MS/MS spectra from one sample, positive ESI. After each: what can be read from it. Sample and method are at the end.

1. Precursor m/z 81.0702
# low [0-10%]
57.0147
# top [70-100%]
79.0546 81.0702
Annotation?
Ion formula C6H9+; adduct and structure open. This scan alone may not settle the call. RT = 2.9 min

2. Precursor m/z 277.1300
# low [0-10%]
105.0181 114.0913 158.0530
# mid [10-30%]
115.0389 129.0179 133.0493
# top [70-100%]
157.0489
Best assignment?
Fragments with one fitting formula: 115.0389 C5H7O3+, 105.0181 C3H5O4+. RT = 2.0 min

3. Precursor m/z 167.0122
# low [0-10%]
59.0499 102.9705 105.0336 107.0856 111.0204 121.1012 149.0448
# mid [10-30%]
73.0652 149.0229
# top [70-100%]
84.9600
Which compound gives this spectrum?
Fragments with one fitting formula: 59.0499 C3H7O+. RT = 3.2 min

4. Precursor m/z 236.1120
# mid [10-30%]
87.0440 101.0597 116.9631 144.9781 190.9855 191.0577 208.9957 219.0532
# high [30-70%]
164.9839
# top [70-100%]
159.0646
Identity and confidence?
Fragment formulas: 159.0646 C7H11O4+, 101.0597 C5H9O2+. Tentative composition C9H18NO6+. RT = 2.1 min

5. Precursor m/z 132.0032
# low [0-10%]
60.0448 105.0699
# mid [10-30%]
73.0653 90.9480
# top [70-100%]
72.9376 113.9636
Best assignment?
No annotation. RT = 3.5 min

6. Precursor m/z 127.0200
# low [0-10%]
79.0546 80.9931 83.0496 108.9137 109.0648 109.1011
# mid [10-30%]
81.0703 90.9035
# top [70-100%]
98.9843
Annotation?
Fragments with one fitting formula: 79.0546 C6H7+. RT = 2.5 min

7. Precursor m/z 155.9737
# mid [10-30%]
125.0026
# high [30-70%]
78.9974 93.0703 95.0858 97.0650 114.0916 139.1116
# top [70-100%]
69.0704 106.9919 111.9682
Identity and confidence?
Not annotated. RT = 3.5 min

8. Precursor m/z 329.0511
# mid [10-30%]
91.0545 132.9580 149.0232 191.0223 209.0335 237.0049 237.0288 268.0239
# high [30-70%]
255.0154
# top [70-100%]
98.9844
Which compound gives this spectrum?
Fragments with one fitting formula: 91.0545 C7H7+. RT = 1.8 min

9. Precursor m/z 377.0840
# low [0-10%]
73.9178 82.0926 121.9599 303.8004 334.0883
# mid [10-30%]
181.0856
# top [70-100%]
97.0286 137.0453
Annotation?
Tentative composition C12H18N4O8P+. Confidence 0.63. RT = 3.3 min.
Ranked candidates for C12H17N4O8P [M+H]+: COC1C(COP(=O)(O)OC)OC(n2cnc3c(=O)[nH]cnc32)C1O, p=0.42; CCOC1C(O)C(COP(=O)(O)O)OC1n1cnc2c(=O)[nH]cnc21, p=0.03; COP(=O)(OC)OCC1OC(n2cnc3c(=O)[nH]cnc32)C(O)C1O, p=0.03; something else, p=0.52

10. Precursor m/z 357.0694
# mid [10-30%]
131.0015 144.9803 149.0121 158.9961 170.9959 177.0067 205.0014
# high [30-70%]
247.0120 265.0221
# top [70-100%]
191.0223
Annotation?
Losses from the precursor: C6H12O6 to 177.0067. Candidate ion formulas, none certain: C13H19NaO8P+ 0.15. RT = 1.7 min

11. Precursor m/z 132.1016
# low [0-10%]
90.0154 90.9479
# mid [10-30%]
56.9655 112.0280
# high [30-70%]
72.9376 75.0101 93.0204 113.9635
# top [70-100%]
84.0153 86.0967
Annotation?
Losses from the precursor: CH2O2 to 86.0967. Ion formula C6H14NO2+; adduct and structure open. This scan alone may not settle the call. Some main peaks are unassigned, so the spectrum may be mixed. RT = 1.9 min

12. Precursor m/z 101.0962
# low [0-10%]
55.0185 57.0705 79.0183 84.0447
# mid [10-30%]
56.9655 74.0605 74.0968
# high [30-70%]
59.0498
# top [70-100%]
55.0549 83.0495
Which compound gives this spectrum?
Losses from the precursor: C3H6 to 59.0498, C2H6O to 55.0549. Ion C6H13O+, likely [M+H]+ of C6H12O; structure open. This scan alone may not settle the call. Confidence 0.92. RT = 1.9 min.
Ranked candidates for C6H12O [M+H]+: 3-Hexen-1-ol, CCC=CCCO, p=0.24; 1-hexen-3-ol, C=CC(O)CCC, p=0.06; Methyl isobutyl ketone, CC(=O)CC(C)C, p=0.06; 3-Methyl-1-penten-3-ol, C=CC(C)(O)CC, p=0.05; something else, p=0.59

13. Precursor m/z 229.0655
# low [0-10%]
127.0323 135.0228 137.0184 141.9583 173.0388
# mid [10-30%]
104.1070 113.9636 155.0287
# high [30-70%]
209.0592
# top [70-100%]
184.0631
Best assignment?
Tentative composition C8H14NaO6+. This ion alone may not settle the call. Some main peaks are unassigned, so the spectrum may be mixed. RT = 1.9 min

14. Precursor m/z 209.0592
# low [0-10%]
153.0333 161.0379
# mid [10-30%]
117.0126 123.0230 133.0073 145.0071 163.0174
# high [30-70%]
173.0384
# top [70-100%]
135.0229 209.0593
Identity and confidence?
Losses from the precursor: 2 H2O to 173.0384, C2H6O to 163.0174. Candidate ion formulas, none certain: C14H9O2+ 0.78; C6H13N2O4S+ 0.21. RT = 1.8 min

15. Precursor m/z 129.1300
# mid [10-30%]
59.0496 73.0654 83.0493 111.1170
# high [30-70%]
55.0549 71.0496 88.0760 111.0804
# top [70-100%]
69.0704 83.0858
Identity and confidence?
Fragments with one fitting formula: 73.0654 C4H9O+, 55.0549 C4H7+. RT = 3.0 min

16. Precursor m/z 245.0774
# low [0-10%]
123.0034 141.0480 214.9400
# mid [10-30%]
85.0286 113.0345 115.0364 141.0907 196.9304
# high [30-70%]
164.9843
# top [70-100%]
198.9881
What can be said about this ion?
Losses from the precursor: C5H8O4 to 113.0345. Tentative composition C12H14NaO4+. This scan alone may not settle the call. Some main peaks are unassigned, so the spectrum may be mixed. RT = 1.9 min

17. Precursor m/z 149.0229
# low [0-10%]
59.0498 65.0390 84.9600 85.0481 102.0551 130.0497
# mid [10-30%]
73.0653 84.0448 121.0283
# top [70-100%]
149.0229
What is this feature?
Losses from the precursor: CO to 121.0283. Fragments: 121.0283 C7H5O2+, 65.0390 C5H5+. Tentative composition C8H5O3+. RT = 1.7 min

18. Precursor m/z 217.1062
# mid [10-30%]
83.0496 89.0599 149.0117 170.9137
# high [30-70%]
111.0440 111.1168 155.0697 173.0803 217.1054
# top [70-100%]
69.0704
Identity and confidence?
Fragments: 173.0803 C8H13O4+, 155.0697 C8H11O3+, 111.1168 C8H15+, 69.0704 C5H9+. Ion C10H17O5+, likely [M+H]+ of C10H16O5; structure open. Confidence 0.86. RT = 2.4 min.
Ranked candidates: Lactone G (AA-DEG), O=C1CCCCC(=O)OCCOCCO1 as [M+H]+, p=0.30; bis(2-hydroxyethyl) hexanedioate, O=C(CCCCC(=O)OCCO)OCCO as [M+H-H2O]+, p=0.10; 6-[2-(2-hydroxyethoxy)ethoxy]-6-oxohexanoic acid, O=C(O)CCCCC(=O)OCCOCCO as [M+H-H2O]+, p=0.03; something else, p=0.57

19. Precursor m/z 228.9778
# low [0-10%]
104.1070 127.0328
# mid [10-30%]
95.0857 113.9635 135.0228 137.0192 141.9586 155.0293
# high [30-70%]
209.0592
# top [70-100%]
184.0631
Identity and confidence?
No confident match or formula. RT = 2.0 min

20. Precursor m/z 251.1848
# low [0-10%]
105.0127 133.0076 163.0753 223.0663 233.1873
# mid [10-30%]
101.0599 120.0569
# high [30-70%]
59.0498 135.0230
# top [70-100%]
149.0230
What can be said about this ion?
Tentative composition C12H27O5+. The call may need more than this one scan. RT = 1.8 min

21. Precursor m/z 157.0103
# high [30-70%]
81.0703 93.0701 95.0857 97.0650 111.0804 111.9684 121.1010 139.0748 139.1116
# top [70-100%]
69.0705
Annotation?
Not annotated. RT = 2.1 min

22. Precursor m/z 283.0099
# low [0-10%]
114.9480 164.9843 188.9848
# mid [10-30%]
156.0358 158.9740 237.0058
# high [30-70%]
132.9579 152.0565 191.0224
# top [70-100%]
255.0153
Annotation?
Reads as inorganic or metal-containing ion. This scan alone may not settle the call. Confidence 0.72. RT = 1.8 min

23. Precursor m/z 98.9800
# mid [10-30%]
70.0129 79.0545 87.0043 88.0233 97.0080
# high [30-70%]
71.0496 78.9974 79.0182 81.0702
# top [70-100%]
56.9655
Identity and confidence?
No confident match or formula. RT = 2.5 min

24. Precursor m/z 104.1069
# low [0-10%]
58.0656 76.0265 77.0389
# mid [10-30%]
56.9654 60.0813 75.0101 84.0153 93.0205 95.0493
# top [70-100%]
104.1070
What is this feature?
Losses from the precursor: C2H6O to 58.0656. Fragments: 60.0813 C3H10N+, 58.0656 C3H8N+. Tentative composition C5H14NO+. Possibly formed in the source. RT = 1.9 min

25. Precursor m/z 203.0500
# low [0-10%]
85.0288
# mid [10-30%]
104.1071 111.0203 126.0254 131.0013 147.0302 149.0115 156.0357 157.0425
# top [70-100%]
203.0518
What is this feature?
Fragments with one fitting formula: 85.0288 C4H5O2+. RT = 1.7 min

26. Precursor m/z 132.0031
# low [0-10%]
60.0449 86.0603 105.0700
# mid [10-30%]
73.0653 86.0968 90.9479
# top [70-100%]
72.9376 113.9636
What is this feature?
No annotation. RT = 2.2 min

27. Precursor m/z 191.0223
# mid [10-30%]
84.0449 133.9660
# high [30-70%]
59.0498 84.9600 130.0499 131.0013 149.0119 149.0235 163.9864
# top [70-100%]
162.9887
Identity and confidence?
Losses from the precursor: C2H2O to 149.0119, C2H4O2 to 131.0013. Fragments with one fitting formula: 130.0499 C5H8NO3+, 84.0449 C4H6NO+, 59.0498 C3H7O+. RT = 1.7 min

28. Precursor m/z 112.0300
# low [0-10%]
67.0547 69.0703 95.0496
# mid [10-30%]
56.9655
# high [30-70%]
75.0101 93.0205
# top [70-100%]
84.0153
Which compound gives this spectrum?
Unassigned. RT = 1.9 min

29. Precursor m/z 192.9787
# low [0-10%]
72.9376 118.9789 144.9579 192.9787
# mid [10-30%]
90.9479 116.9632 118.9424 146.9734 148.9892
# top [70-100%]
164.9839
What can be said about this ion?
Reads as inorganic or metal-containing ion. Confidence 0.80. RT = 2.0 min

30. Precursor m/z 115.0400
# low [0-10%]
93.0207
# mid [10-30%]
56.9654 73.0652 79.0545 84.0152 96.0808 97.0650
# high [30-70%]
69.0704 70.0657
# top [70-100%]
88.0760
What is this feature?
No confident match or formula. RT = 1.7 min

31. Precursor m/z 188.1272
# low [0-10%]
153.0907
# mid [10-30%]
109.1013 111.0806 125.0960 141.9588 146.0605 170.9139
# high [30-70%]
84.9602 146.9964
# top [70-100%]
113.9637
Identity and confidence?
Fragments: 153.0907 C9H13O2+, 125.0960 C8H13O+, 111.0806 C7H11O+, 109.1013 C8H13+. Ion C9H18NO3+, likely [M+NH4]+ of C9H14O3; structure open. Some main peaks are unassigned, so the spectrum may be mixed. RT = 2.7 min

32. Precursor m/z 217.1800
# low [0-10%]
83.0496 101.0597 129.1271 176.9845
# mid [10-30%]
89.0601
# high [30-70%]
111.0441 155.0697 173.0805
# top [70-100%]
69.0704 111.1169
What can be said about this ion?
Ion C12H25O3+, likely [M+H]+ of C12H24O3; structure open. Confidence 0.78. RT = 2.8 min.
Ranked candidates for C12H24O3 [M+H]+: CC(C)C(=O)OCC(C)(C)C(O)C(C)C, p=0.28; (1-hydroxy-2,2,4-trimethylpentan-3-yl) 2-methylpropanoate, CC(C)C(=O)OC(C(C)C)C(C)(C)CO, p=0.05; 3-hydroxy-2,4,4-trimethylpentyl 2-methylpropanoate, CC(C)C(=O)OCC(C)C(O)C(C)(C)C, p=0.03; something else, p=0.64

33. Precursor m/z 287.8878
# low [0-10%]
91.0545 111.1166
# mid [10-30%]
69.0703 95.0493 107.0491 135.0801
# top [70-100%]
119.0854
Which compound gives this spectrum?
Fragments with one fitting formula: 69.0703 C5H9+. RT = 3.3 min

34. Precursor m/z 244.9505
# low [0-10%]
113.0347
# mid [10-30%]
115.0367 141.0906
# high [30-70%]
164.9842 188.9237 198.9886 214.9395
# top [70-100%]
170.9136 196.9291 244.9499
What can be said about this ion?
Reads as inorganic or metal-containing ion. Confidence 0.80. RT = 2.0 min

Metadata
Listed for the study as a whole: Bacteria, Fungi
Acquired on: Q Exactive Plus
Study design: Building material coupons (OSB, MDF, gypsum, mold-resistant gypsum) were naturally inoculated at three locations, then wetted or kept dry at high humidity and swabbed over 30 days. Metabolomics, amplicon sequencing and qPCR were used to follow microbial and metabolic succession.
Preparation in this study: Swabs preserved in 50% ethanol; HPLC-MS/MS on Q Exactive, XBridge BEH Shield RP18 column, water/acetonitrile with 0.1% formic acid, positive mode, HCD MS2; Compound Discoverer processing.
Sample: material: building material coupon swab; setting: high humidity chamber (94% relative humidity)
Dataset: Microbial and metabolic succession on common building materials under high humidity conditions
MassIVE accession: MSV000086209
